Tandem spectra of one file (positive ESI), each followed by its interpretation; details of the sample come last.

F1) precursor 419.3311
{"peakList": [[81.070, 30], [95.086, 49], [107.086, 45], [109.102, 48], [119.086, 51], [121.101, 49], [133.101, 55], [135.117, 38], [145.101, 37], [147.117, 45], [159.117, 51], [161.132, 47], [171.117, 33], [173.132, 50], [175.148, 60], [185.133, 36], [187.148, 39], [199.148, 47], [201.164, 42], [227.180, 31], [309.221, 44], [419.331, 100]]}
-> Small ions: 173.132 C13H17+, 171.117 C13H15+, 161.132 C12H17+, 119.086 C9H11+, 109.102 C8H13+, 107.086 C8H11+, 95.086 C7H11+, 81.070 C6H9+. No formula scored well. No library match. tR 5.4 min.

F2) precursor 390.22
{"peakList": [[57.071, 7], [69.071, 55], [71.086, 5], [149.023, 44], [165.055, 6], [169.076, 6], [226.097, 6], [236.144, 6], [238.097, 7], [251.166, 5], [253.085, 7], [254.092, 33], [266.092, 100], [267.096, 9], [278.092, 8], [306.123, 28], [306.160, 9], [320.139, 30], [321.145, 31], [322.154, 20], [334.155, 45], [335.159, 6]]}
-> Small ions: 71.086 C5H11+, 69.071 C5H9+, 57.071 C4H9+. No formula scored well. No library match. tR 5.0 min.

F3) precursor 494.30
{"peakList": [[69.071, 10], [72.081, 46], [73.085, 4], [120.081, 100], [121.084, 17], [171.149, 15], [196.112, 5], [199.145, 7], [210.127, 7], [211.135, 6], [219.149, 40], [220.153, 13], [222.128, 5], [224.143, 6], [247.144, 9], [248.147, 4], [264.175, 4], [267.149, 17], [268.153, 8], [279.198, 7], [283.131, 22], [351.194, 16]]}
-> Small ions: 120.081 C8H10N+, 72.081 C4H10N+, 69.071 C5H9+. No formula scored well. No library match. tR 5.0 min.

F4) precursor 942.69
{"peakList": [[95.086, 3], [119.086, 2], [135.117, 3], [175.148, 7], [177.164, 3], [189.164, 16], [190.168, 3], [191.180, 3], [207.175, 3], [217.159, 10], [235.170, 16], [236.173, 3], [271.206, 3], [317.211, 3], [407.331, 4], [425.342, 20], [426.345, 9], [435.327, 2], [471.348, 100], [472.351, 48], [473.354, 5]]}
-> The ion is C60H93O8+. The selected precursor is its M+1 isotope peak. tR 5.7 min.

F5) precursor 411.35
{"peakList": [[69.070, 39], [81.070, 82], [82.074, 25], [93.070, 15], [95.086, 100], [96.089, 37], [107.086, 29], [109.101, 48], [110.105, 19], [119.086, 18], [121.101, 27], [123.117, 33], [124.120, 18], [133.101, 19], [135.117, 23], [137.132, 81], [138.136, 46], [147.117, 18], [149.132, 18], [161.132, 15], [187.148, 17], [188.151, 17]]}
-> Small ions: 161.132 C12H17+, 149.132 C11H17+, 137.132 C10H17+, 119.086 C9H11+, 109.101 C8H13+, 107.086 C8H11+, 95.086 C7H11+, 93.070 C7H9+, 81.070 C6H9+, 69.070 C5H9+. No formula scored well. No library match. tR 5.2 min.

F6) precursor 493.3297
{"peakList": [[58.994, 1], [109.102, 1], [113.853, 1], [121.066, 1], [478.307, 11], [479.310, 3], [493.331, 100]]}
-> Small ions: 121.066 C8H9O+, 109.102 C8H13+. No formula scored well. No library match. tR 5.7 min.

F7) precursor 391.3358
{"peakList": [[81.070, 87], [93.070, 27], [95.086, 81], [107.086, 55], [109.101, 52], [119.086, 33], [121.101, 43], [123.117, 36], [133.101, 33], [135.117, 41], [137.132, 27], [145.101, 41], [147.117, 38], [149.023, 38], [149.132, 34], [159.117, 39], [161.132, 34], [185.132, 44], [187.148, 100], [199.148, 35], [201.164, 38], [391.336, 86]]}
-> Small ions: 161.132 C12H17+, 149.132 C11H17+, 137.132 C10H17+, 119.086 C9H11+, 109.101 C8H13+, 107.086 C8H11+, 95.086 C7H11+, 93.070 C7H9+, 81.070 C6H9+. No formula scored well. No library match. tR 5.2 min.

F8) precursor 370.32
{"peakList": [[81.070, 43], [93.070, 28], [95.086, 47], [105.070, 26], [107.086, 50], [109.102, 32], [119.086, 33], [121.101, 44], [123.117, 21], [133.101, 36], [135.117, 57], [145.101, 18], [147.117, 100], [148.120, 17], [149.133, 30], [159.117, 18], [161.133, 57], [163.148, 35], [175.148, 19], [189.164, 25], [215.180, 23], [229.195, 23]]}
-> Small ions: 163.148 C12H19+, 161.133 C12H17+, 149.133 C11H17+, 119.086 C9H11+, 109.102 C8H13+, 107.086 C8H11+, 105.070 C8H9+, 95.086 C7H11+, 93.070 C7H9+, 81.070 C6H9+. No formula scored well. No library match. tR 5.6 min.

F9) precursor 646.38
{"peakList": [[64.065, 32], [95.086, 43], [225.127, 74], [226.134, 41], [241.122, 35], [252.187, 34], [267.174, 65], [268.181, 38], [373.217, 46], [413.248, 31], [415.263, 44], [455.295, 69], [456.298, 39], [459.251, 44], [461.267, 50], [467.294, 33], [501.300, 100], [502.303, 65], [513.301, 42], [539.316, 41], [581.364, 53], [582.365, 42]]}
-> Small ions: 95.086 C7H11+. No formula scored well. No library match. tR 4.9 min.

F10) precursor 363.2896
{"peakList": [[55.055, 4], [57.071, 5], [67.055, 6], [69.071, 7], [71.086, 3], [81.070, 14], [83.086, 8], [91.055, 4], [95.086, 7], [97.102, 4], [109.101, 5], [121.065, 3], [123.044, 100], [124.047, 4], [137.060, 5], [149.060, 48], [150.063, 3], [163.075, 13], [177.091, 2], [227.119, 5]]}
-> Small ions: 95.086 C7H11+, 83.086 C6H11+, 81.070 C6H9+, 69.071 C5H9+, 67.055 C5H7+. No formula scored well. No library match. tR 5.4 min.

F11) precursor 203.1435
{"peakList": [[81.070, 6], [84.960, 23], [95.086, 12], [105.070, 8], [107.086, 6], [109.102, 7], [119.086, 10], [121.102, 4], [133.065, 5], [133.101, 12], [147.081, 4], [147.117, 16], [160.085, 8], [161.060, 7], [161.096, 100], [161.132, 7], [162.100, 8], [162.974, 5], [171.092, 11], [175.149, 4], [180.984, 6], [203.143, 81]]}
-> Small ions: 161.132 C12H17+, 119.086 C9H11+, 109.102 C8H13+, 107.086 C8H11+, 105.070 C8H9+, 95.086 C7H11+, 81.070 C6H9+. No formula scored well. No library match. tR 5.1 min.

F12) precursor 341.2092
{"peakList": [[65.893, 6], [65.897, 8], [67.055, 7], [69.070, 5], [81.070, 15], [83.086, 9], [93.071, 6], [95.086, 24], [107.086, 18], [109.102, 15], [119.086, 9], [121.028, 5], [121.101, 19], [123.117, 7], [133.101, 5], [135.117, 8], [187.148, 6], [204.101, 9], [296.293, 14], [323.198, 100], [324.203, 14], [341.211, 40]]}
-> Small ions: 119.086 C9H11+, 109.102 C8H13+, 107.086 C8H11+, 95.086 C7H11+, 93.071 C7H9+, 83.086 C6H11+, 81.070 C6H9+, 67.055 C5H7+. No formula scored well. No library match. tR 5.8 min.

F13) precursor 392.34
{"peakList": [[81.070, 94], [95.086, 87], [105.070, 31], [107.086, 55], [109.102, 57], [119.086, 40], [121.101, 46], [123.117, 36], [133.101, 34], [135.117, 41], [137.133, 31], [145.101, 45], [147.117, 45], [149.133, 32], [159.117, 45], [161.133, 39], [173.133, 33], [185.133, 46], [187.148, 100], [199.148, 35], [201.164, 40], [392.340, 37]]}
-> Small ions: 173.133 C13H17+, 161.133 C12H17+, 149.133 C11H17+, 137.133 C10H17+, 119.086 C9H11+, 109.102 C8H13+, 107.086 C8H11+, 105.070 C8H9+, 95.086 C7H11+, 81.070 C6H9+. No formula scored well. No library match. tR 5.2 min.

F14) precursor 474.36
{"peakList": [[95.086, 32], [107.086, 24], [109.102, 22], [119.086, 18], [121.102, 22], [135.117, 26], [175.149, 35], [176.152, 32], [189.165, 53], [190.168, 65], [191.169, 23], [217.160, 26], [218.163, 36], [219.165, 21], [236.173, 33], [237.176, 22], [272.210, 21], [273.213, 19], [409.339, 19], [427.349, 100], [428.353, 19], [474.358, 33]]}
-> Small ions: 119.086 C9H11+, 109.102 C8H13+, 107.086 C8H11+, 95.086 C7H11+. No formula scored well. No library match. tR 5.8 min.

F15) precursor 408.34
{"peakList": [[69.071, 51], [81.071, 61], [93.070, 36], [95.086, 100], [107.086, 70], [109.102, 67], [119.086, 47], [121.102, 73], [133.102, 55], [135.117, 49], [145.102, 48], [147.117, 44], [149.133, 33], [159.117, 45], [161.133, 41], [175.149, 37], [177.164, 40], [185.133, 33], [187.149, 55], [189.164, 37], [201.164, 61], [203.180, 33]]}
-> Small ions: 161.133 C12H17+, 149.133 C11H17+, 119.086 C9H11+, 109.102 C8H13+, 107.086 C8H11+, 95.086 C7H11+, 93.070 C7H9+, 81.071 C6H9+, 69.071 C5H9+. No formula scored well. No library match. tR 5.8 min.

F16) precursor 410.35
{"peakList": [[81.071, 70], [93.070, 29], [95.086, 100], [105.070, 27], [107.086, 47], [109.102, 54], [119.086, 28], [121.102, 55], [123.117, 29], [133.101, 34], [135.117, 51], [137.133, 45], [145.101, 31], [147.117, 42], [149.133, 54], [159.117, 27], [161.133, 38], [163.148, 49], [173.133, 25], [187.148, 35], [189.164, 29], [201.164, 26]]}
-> The ion is C29H45O+. The selected precursor is its M+1 isotope peak. tR 5.4 min.

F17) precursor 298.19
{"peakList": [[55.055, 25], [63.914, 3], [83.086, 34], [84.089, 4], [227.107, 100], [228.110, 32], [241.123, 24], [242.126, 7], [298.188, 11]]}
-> Best ion formula, uncertain: C20H25O2+. The selected precursor is its M+1 isotope peak. tR 5.5 min.

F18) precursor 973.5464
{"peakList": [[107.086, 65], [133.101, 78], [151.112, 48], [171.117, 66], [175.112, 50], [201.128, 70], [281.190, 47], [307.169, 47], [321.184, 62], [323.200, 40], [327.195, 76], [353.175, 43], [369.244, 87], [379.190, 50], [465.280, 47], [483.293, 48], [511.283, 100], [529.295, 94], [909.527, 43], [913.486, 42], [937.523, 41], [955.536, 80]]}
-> Small ions: 171.117 C13H15+, 107.086 C8H11+. No formula scored well. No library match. tR 5.3 min.

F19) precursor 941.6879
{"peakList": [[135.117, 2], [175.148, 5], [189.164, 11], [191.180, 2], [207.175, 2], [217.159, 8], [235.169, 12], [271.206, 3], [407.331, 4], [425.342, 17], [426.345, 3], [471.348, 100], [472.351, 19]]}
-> The ion at 471.348 would be the monomer if this is a proton-bound dimer. No formula scored well. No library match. tR 5.7 min.

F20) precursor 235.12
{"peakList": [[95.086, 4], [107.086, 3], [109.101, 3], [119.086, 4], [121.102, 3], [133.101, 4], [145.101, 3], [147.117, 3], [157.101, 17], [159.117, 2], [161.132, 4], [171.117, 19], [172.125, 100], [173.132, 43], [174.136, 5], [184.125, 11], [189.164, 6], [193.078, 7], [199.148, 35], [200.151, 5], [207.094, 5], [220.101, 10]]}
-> Small ions: 171.117 C13H15+, 157.101 C12H13+. No formula scored well. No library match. tR 5.4 min.

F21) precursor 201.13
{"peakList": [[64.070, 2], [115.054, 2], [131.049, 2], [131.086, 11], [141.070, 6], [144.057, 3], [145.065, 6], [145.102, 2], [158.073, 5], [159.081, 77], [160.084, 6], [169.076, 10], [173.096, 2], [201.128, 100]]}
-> No formula scored well. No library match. tR 5.8 min.

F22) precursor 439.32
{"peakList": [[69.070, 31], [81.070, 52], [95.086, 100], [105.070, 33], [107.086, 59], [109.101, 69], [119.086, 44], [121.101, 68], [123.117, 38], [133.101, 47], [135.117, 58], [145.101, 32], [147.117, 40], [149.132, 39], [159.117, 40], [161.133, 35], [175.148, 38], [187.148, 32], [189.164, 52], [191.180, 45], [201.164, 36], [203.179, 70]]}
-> Small ions: 161.133 C12H17+, 149.132 C11H17+, 119.086 C9H11+, 109.101 C8H13+, 107.086 C8H11+, 105.070 C8H9+, 95.086 C7H11+, 81.070 C6H9+, 69.070 C5H9+. No formula scored well. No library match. tR 5.6 min.

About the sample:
Organism: Euphorbiaceae
Mass spectrometer: Q-Exactive Plus
Preparation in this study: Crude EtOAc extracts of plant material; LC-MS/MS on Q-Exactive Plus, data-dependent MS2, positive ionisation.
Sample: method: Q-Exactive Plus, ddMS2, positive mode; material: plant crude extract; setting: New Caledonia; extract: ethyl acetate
Data set: New Caledonian Euphorbiaceae part2
